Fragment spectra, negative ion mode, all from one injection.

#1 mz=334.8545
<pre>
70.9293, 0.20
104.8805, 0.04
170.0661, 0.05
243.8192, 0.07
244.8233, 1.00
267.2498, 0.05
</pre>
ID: Reads as inorganic or metal-containing ion. Confidence 0.80. Retention time: 25.4 min. Collision energy 21.5.

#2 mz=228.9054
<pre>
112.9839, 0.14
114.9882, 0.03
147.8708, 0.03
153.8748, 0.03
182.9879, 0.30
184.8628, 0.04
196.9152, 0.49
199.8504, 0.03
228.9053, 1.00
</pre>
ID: Reads as inorganic or metal-containing ion. Confidence 0.80. Retention time: 25.4 min. Collision energy 21.5.

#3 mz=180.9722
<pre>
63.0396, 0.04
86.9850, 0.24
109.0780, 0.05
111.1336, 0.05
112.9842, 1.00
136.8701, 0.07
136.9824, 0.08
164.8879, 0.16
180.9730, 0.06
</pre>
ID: Reads as inorganic or metal-containing ion. Confidence 0.80. Retention time: 25.4 min. Collision energy 21.5.

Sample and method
Source: Solanum lycopersicum
MS platform: Thermo Q Exactive Plus Orbitrap
This injection: material: roots; extract: isopropanol/chloroform/methanol lipid extraction; treatment: hypoxia (48 h waterlogging); method: C30 reversed phase, negative mode; strain: Moneymaker; chromatography: Reversed phase; Thermo Accucore C30 (150 x 2.1mm,2.6um)
Study: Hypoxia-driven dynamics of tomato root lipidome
